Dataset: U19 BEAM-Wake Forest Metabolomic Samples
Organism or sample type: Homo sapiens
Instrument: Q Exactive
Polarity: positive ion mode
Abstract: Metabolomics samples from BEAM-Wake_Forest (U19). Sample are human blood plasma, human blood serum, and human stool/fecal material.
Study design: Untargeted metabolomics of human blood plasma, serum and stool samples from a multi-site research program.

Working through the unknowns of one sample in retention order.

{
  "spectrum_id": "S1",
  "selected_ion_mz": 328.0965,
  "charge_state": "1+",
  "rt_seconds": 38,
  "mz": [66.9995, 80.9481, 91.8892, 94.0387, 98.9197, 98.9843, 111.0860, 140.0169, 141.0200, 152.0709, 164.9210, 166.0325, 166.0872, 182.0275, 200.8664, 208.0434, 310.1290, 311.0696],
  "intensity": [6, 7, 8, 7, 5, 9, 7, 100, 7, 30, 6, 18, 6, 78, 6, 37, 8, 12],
  "ion": ["", "", "", "", "", "", "", "C6H6NOS+", "", "C8H10NO2+", "", "C8H8NOS+", "C9H12NO2+", "C8H8NO2S+", "", "C10H10NO2S+", "", "C13H15N2O5S+"]
}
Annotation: Likely formula C13H17N3O5S ([M+H]+, ion C13H18N3O5S+). Confidence 0.72.

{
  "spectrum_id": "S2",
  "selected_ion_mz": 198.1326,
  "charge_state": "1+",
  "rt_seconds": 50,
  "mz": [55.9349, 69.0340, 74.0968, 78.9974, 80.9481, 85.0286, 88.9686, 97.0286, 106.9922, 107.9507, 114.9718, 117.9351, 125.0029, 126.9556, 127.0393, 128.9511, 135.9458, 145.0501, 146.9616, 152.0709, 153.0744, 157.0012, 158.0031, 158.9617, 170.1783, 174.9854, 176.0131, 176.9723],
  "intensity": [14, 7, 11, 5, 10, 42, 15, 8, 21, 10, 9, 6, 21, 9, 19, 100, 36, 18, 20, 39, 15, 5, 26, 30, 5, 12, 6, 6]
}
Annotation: Fragments with one fitting formula: 74.0968 C4H12N+.

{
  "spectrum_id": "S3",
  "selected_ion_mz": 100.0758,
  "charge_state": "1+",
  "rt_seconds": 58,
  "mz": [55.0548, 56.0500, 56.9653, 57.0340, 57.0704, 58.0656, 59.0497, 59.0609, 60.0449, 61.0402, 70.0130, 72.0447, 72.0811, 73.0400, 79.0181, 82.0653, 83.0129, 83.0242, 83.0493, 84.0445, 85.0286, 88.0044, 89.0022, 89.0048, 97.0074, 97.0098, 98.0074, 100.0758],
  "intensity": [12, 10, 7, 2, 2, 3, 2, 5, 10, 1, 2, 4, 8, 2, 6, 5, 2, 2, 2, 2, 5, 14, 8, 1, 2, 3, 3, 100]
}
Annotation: Composition C5H10NO+; not identified further.

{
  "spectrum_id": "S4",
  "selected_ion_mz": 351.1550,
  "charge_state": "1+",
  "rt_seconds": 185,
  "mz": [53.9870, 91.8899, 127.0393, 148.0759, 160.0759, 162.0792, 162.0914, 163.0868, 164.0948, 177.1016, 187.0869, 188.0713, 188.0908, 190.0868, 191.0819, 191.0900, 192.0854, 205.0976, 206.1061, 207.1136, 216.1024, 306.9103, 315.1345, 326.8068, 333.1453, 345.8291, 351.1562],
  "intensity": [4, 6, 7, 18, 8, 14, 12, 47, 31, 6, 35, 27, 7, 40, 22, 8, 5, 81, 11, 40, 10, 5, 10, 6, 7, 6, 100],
  "ion": ["", "", "C6H7O3+", "C9H10NO+", "C10H10NO+", "C9H10N2O+•", "C10H12NO+", "C9H11N2O+", "C9H12N2O+•", "", "C11H11N2O+", "C11H10NO2+", "", "C11H12NO2+", "C10H11N2O2+", "", "", "C11H13N2O2+", "C11H14N2O2+•", "C11H15N2O2+", "C13H14NO2+", "", "C17H19N2O4+", "", "C17H21N2O5+", "", "precursor"]
}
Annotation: Ion formula probably C17H23N2O6+. Another ion of the same compound would help confirm this. Confidence 0.73.

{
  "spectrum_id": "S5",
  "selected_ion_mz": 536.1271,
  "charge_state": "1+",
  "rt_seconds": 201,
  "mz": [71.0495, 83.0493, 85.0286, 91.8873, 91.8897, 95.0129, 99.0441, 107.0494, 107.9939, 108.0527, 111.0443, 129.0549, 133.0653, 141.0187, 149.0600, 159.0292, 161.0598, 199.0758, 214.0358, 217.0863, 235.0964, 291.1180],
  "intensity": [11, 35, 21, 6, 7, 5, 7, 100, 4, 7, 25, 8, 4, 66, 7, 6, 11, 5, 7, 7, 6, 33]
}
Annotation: Fragments with one fitting formula: 159.0292 C6H7O5+, 141.0187 C6H5O4+, 129.0549 C6H9O3+, 111.0443 C6H7O2+, 107.0494 C7H7O+, 99.0441 C5H7O2+, 85.0286 C4H5O2+, 83.0493 C5H7O+, 71.0495 C4H7O+.

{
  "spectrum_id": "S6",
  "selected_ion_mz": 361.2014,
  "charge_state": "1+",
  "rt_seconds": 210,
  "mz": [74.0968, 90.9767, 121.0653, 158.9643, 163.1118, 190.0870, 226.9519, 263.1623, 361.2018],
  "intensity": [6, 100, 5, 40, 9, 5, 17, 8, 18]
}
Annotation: Composition C21H29O5+; not identified further. A better scan would help confirm this. Some main peaks are unassigned, so the spectrum may be mixed.

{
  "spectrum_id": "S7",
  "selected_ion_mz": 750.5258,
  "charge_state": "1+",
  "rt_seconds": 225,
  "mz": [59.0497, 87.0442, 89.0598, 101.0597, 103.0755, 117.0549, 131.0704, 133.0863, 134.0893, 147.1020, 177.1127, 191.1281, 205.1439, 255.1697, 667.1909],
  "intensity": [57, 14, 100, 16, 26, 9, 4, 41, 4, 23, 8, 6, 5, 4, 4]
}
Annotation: Fragments with one fitting formula: 147.1020 C7H15O3+, 133.0863 C6H13O3+, 117.0549 C5H9O3+, 103.0755 C5H11O2+, 101.0597 C5H9O2+, 89.0598 C4H9O2+, 87.0442 C4H7O2+, 59.0497 C3H7O+. Often a marker: 133.0863 (polyethylene glycol unit), 89.0598 (polyethylene glycol unit); isomers are possible.

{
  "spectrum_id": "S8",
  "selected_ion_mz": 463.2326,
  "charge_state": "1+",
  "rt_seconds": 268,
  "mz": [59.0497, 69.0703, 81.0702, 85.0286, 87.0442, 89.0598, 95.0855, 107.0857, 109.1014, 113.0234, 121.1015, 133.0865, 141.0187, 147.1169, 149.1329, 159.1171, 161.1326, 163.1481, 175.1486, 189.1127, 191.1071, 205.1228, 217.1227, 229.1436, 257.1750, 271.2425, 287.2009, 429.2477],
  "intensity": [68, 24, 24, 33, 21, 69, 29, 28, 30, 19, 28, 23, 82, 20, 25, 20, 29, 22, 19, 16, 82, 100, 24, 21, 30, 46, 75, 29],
  "ion": ["C3H7O+", "C5H9+", "C6H9+", "C4H5O2+", "C4H7O2+", "C4H9O2+", "C7H11+", "C8H11+", "C8H13+", "C5H5O3+", "C9H13+", "C6H13O3+", "C6H5O4+", "C11H15+", "C11H17+", "C12H15+", "C12H17+", "C12H19+", "C13H19+", "C9H17O4+", "C12H15O2+", "C13H17O2+", "C14H17O2+", "C12H21O4+", "C14H25O4+", "C20H31+", "C19H27O2+", ""]
}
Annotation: Ion formula probably C25H35O8+. Confidence 0.53.

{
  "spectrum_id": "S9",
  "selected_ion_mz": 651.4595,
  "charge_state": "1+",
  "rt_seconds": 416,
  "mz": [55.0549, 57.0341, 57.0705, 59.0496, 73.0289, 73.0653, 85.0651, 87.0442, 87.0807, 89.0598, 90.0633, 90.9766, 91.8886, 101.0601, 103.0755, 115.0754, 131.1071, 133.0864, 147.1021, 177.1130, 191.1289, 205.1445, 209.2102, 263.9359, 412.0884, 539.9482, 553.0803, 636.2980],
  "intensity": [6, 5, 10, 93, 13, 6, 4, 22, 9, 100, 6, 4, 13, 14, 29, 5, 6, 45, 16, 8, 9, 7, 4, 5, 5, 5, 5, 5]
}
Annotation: Fragments with one fitting formula: 147.1021 C7H15O3+, 133.0864 C6H13O3+, 131.1071 C7H15O2+, 103.0755 C5H11O2+, 101.0601 C5H9O2+, 89.0598 C4H9O2+, 87.0807 C5H11O+, 87.0442 C4H7O2+, 73.0653 C4H9O+, 73.0289 C3H5O2+, 59.0496 C3H7O+, 57.0705 C4H9+. Often a marker: 133.0864 (polyethylene glycol unit), 89.0598 (polyethylene glycol unit); isomers are possible. Formula candidates: C34H68O9P+ 0.27; C36H63N2O8+ 0.18.

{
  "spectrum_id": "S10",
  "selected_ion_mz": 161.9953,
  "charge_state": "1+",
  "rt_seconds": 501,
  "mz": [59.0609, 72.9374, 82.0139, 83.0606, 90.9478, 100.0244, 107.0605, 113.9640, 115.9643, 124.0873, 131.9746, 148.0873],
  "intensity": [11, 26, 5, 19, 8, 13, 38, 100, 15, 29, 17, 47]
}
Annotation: Reads as iron adduct ion (FeC2H11O3Na+). Confidence 0.96.
